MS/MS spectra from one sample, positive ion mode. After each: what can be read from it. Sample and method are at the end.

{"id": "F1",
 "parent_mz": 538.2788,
 "ms2": [[148.0033, 9999], [211.1498, 1023, "C11H24NaS+"], [256.9840, 1023], [353.6523, 1145], [395.2589, 1344, "C21H40NaO3S+ (loss of C5H5NO4)"], [412.2798, 1633], [413.2669, 1588, "C24H38NaO4+ (loss of C2H7NO3S)"], [414.2648, 1099], [435.0681, 947], [484.2487, 1191], [502.2557, 3618], [503.2565, 1084], [520.2757, 1420], [522.2693, 977]]}
Annotation: C26H45NNaO7S+; most likely C26H45NO7S as [M+Na]+. No structure assigned. Class: Steroids and steroid derivatives. Confidence 0.71. tR 4.3 min.

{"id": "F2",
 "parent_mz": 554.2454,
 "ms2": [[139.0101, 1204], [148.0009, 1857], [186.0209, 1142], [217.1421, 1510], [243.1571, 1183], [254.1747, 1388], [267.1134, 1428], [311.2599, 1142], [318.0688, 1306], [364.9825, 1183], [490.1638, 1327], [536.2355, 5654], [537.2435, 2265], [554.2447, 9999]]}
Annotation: Neutral losses: H2O to 536.2355. Formula candidates: C27H35F3N3O6+ (score 0.11, explains 82%). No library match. tR 4.3 min.

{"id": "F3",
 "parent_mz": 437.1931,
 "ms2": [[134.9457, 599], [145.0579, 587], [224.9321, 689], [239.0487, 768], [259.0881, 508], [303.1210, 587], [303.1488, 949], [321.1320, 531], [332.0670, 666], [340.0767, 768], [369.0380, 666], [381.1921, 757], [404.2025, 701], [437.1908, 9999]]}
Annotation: Best ion formula, uncertain: C24H30NaO6+. A better scan would help confirm this. tR 6.1 min.

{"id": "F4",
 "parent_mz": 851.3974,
 "ms2": [[120.0869, 503], [183.1231, 496], [244.1406, 503], [401.4657, 503], [402.1032, 519], [417.6937, 582], [422.7752, 566], [437.1935, 9999], [437.2649, 692, "C26H38NaO4+"], [438.2000, 2998], [439.1991, 1251], [456.1081, 480], [515.3312, 661], [714.0334, 480]]}
Annotation: Best ion formula, uncertain: C48H60NaO12+. A better scan would help confirm this. Confidence 0.71. tR 6.1 min.

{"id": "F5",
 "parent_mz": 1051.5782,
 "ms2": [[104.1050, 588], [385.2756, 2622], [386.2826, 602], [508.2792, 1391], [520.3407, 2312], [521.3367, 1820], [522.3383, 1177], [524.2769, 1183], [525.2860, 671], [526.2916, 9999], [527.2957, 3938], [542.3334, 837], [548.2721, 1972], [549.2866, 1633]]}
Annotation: Best ion formula, uncertain: C54H89N2O14P2+. A better scan would help confirm this. Much of the strong signal is not assigned to this ion. tR 6.6 min.

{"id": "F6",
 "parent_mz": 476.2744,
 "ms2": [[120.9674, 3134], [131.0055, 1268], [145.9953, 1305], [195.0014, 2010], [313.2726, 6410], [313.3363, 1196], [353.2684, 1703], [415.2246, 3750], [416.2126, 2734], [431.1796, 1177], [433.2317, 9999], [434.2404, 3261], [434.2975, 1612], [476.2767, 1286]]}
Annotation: Tentatively the lipid LPE 16:0 (C21H44NO7P, [M+Na]+). tR 6.8 min.

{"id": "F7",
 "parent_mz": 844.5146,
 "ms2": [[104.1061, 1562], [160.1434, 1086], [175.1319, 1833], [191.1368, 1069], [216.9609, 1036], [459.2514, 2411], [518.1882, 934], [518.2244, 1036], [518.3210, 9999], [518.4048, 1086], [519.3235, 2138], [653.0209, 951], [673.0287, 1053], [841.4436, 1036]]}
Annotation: Low-mass fragments fit 160.1434 C7H18N3O+, 104.1061 C5H14NO+. Possible markers: 104.1061 (choline). No formula scored well. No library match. tR 6.8 min.

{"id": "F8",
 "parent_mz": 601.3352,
 "ms2": [[137.1298, 923], [146.9869, 1132], [184.0754, 993], [222.8768, 1045], [231.2153, 1097], [242.2961, 923], [281.0129, 975], [341.3033, 9999, "C21H41O3+"], [342.3049, 3711], [343.3510, 1080], [344.3130, 1028], [394.1786, 958], [405.1705, 1498], [425.3419, 1376]]}
Annotation: Tentatively the lipid LPI 18:0 (C27H53O12P, [M+H]+). A better scan would help confirm this. Confidence 0.67. tR 7.1 min.

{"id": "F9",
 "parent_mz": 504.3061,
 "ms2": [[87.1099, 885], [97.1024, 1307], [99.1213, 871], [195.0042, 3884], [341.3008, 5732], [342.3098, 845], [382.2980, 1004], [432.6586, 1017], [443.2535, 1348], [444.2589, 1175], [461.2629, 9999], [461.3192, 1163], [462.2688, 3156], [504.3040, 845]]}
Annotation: Likely the lipid LPE 18:0 (C23H48NO7P, [M+Na]+). tR 7.4 min.

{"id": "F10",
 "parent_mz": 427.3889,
 "ms2": [[111.1146, 784], [121.1091, 756], [122.0626, 884], [169.8995, 656], [174.0469, 770], [209.0379, 942], [239.0982, 727], [267.2599, 756], [309.1874, 699], [318.0691, 913], [319.1868, 884], [324.3254, 9999, "C21H42NO+ (loss of C4H9NO2)"], [325.3286, 2754], [327.6520, 713]]}
Annotation: C25H51N2O3+; most likely C25H50N2O3 as [M+H]+. No structure assigned. Confidence 0.77. tR 7.4 min.
Structure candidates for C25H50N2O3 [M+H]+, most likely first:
26% carboxymethyl-dimethyl-[3-(octadecanoylamino)propyl]azanium, CCCCCCCCCCCCCCCCCC(=O)NCCC[N+](C)(C)CC(=O)[O-]
5% CC(C)CCCCCCCCCCCCCCC(=O)NCCC[N+](C)(C)CC(=O)[O-]
69% other

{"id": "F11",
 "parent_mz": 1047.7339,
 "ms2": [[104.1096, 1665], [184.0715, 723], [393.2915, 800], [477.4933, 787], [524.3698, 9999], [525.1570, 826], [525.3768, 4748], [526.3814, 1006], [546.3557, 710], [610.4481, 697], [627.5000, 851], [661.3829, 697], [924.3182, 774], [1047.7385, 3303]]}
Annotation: Ion formula C52H109N2O14P2+; adduct and structure open. A better scan would help confirm this. Much of the strong signal is not assigned to this ion. tR 7.5 min.

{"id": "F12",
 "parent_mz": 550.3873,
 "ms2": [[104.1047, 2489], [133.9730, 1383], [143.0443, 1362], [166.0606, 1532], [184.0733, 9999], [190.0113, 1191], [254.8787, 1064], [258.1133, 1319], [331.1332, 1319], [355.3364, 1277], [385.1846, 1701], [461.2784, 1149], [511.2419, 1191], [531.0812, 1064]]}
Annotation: Likely the lipid LPC 20:1 (C28H56NO7P, [M+H]+). tR 7.6 min.

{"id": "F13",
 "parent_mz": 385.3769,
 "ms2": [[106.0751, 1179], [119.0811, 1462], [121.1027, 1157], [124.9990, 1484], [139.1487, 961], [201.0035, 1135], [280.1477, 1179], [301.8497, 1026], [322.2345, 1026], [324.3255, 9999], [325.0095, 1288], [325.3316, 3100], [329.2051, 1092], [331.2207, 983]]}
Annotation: Best ion formula, uncertain: C23H49N2O2+. A better scan would help confirm this. tR 7.7 min.

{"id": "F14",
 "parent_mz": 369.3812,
 "ms2": [[81.0735, 1472], [86.0967, 1046, "C5H12N+"], [109.0997, 745], [153.0910, 851], [167.1461, 1258], [196.9152, 1152], [227.2518, 709], [255.1392, 1170], [266.1089, 1028], [271.1598, 958], [324.3261, 9999, "C21H42NO+ (loss of C2H7N)"], [325.3295, 1525], [326.3184, 975], [367.1201, 993]]}
Annotation: [M+H]+ of C23H48N2O; probably Stearamidopropyl dimethylamine, CCCCCCCCCCCCCCCCCC(=O)NCCCN(C)C or a near isomer. Class: Fatty Acyls. A better scan would help confirm this. Confidence 0.71. tR 7.8 min.
Structure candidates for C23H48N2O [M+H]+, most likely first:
71% Stearamidopropyl dimethylamine, CCCCCCCCCCCCCCCCCC(=O)NCCCN(C)C
29% other

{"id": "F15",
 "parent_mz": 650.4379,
 "ms2": [[86.0943, 2905], [184.0722, 9999, "C5H15NO4P+"], [185.0436, 1452, "C8H9O5+"], [185.0746, 1119], [186.0753, 1142, "C8H12NO4+"], [210.8900, 1833], [301.1762, 1333, "C12H30O6P+"], [363.1886, 1428], [364.2502, 1310], [397.1839, 1357], [399.1911, 1262], [400.2602, 1285, "C21H39NO4P+"], [509.3906, 1380], [650.4321, 2214, "C33H65NO9P+ precursor"]]}
Annotation: C33H65NO9P+; most likely C33H64NO9P as [M+H]+. No structure assigned. Class: Glycerophospholipids. Confidence 0.79. tR 7.8 min.

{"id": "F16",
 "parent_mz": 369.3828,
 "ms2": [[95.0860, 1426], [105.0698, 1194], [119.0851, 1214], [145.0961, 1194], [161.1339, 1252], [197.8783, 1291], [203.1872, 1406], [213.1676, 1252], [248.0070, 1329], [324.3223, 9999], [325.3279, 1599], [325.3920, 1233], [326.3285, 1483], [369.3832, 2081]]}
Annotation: Best ion formula, uncertain: C23H49N2O+. Much of the strong signal is not assigned to this ion. tR 8.4 min.

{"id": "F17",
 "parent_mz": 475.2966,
 "ms2": [[107.0907, 940], [111.0412, 1296], [194.1133, 1037], [239.2241, 1053], [251.0455, 9999, "C12H12O4P+"], [252.0532, 3144, "C12H13O4P+•"], [252.0772, 1053], [254.0860, 1102], [275.2809, 1086], [307.1090, 5800, "C16H20O4P+ (loss of C12H24)"], [363.1718, 4458, "C20H28O4P+ (loss of C8H16)"], [364.1705, 1216], [383.1471, 1216], [419.3001, 1037]]}
Annotation: Best ion formula, uncertain: C28H44O4P+. Class: Organic phosphoric acids and derivatives. Confidence 0.83. tR 8.7 min.
Structure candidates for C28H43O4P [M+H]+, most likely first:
29% CC(C)(C)CC(C)(C)c1ccc(OP(=O)(O)Oc2ccc(C(C)(C)CC(C)(C)C)cc2)cc1
8% bis(4-tert-butylphenyl) 2-ethylhexyl phosphate, CCCCC(CC)COP(=O)(Oc1ccc(C(C)(C)C)cc1)Oc1ccc(C(C)(C)C)cc1
8% bis(2,4-ditert-butylphenyl) hydrogen phosphate, CC(C)(C)c1ccc(OP(=O)(O)Oc2ccc(C(C)(C)C)cc2C(C)(C)C)c(C(C)(C)C)c1
7% bis(4-octylphenyl) hydrogen phosphate, CCCCCCCCc1ccc(OP(=O)(O)Oc2ccc(CCCCCCCC)cc2)cc1
48% other

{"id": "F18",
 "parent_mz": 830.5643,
 "ms2": [[70.9071, 644], [91.0571, 671], [146.9858, 883], [184.0723, 9999, "C5H15NO4P+"], [185.0740, 1086], [185.1082, 598], [205.0077, 579], [305.9694, 626], [445.3231, 598], [644.4651, 736, "C35H67NO7P+ (loss of C13H14O)"], [767.4435, 644], [826.5337, 699], [827.5472, 1003], [830.5662, 984, "C48H81NO8P+ precursor"]]}
Annotation: Tentatively the lipid PC 40:8 (C48H80NO8P, [M+H]+). Confidence 0.57. tR 8.9 min.

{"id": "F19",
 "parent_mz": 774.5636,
 "ms2": [[86.0980, 958], [135.1191, 921], [151.1174, 1013], [184.0733, 9999, "C5H15NO4P+"], [385.2647, 1749], [387.0990, 1050], [387.2985, 1068], [398.1274, 1234], [399.3341, 902], [422.2403, 1289], [449.4358, 1546, "C30H57O2+"], [502.3461, 1050], [631.4397, 994], [717.4271, 1031]]}
Annotation: C42H81NO9P+; most likely C42H80NO9P as [M+H]+. No structure assigned. Class: Glycerophospholipids. Confidence 0.74. tR 8.9 min.

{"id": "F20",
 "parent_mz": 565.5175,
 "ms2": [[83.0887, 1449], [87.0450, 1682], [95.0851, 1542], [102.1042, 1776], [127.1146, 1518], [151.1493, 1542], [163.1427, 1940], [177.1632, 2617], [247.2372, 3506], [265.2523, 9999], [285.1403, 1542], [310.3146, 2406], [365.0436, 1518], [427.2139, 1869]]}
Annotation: Best ion formula, uncertain: C36H69O4+. Much of the strong signal is not assigned to this ion. tR 9.1 min.

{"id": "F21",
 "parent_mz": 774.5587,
 "ms2": [[109.0996, 1048], [139.9022, 1016], [145.1059, 903], [184.0733, 9999, "C5H15NO4P+"], [184.0998, 1161], [203.1281, 936, "C10H19O4+"], [206.0224, 1194], [233.1813, 1032], [243.1789, 936], [421.2482, 1371, "C24H38O4P+"], [456.9683, 1048], [458.6866, 1032], [492.7376, 1016], [589.4775, 968]]}
Annotation: Tentatively the lipid PC 34:2;O (C42H80NO9P, [M+H]+). A better scan would help confirm this. Confidence 0.69. tR 9.4 min.

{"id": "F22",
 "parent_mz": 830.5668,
 "ms2": [[146.9815, 933], [184.0731, 9999, "C5H15NO4P+"], [185.0751, 590], [186.0775, 509], [272.8853, 395], [624.5040, 446], [645.4869, 1603], [646.4883, 669], [767.4822, 429], [769.4725, 676], [769.5269, 406], [770.4850, 527], [828.5513, 2158], [830.5717, 1299, "C48H81NO8P+ precursor"]]}
Annotation: Likely the lipid PC 40:8 (C48H80NO8P, [M+H]+). Confidence 0.74. tR 9.5 min.

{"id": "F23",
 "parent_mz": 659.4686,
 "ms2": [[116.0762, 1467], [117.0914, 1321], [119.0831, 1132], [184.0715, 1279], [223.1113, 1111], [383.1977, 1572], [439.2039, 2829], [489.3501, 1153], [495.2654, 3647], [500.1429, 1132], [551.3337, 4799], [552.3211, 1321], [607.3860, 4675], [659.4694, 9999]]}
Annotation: Best ion formula, uncertain: C34H68NaO10+. This ion alone may not settle the call. Much of the strong signal is not assigned to this ion. tR 9.6 min.

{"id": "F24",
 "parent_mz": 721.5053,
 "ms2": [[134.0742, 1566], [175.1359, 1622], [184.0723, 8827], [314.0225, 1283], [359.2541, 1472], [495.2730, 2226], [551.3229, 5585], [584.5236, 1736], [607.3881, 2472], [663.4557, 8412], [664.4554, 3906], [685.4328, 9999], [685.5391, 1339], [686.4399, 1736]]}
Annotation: Best ion formula, uncertain: C44H70N2O4P+. This ion alone may not settle the call. tR 9.7 min.

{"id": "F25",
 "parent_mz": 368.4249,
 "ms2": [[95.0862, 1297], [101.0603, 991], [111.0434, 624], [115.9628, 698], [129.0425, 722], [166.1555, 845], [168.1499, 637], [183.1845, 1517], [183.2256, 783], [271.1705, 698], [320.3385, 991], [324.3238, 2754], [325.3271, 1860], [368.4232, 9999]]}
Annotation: Best ion formula, uncertain: C25H54N+. tR 9.9 min.

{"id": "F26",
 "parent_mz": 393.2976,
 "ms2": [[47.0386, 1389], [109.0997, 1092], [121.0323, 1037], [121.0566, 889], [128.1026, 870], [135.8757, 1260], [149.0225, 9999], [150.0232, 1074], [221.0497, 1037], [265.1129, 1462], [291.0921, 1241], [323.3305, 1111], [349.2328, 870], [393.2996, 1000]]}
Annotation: Ion formula C22H42NaO4+; adduct and structure open. A better scan would help confirm this. tR 9.9 min.

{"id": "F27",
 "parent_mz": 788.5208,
 "ms2": [[86.0968, 856, "C5H12N+"], [124.0869, 1725], [146.9800, 691], [164.0072, 2143], [184.0724, 9999, "C5H15NO4P+"], [185.0769, 2372], [186.0777, 2295], [625.5139, 672], [647.5009, 976], [648.4939, 1122], [649.5182, 2042, "C43H69O4+ (loss of C2H6NO4P)"], [650.5246, 1072], [745.4719, 1065, "C42H68NO8P+•"], [788.5246, 1947, "C45H75NO8P+ precursor"]]}
Annotation: Best ion formula, uncertain: C45H75NO8P+. Class: Glycerophospholipids. Confidence 0.74. tR 9.9 min.

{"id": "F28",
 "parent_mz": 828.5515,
 "ms2": [[86.0956, 1012, "C5H12N+"], [146.9814, 4484, "C2H5NaO4P+"], [184.0736, 3481], [573.3209, 785, "C30H49NNaO6P+•"], [623.4987, 2173], [624.5409, 995], [645.4840, 6342], [646.4845, 4790], [646.5388, 934], [647.4907, 1658], [769.4720, 7182], [770.4780, 4694], [771.4859, 1972], [828.5507, 9999, "C46H80NNaO8P+ precursor"]]}
Annotation: Ion formula C46H80NNaO8P+; adduct and structure open. Class: Glycerophospholipids. Confidence 0.98. tR 10.0 min.

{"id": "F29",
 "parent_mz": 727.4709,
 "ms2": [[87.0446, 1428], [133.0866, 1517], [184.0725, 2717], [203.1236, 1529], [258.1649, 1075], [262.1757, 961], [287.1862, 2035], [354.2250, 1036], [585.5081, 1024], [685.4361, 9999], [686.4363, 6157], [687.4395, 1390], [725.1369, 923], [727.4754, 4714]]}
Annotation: Low-mass fragments fit 133.0866 C6H13O3+, 87.0446 C4H7O2+. Possible markers: 133.0866 (polyethylene glycol unit). No formula scored well. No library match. tR 10.1 min.

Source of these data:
Organism: Mus musculus
MS platform: maXis
Extract: ethanol-water (9:1)
Sex: female
Health: healthy
Genotype: germ free
Method: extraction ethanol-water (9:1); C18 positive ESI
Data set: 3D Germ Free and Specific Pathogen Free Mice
Keywords: mouse
Repository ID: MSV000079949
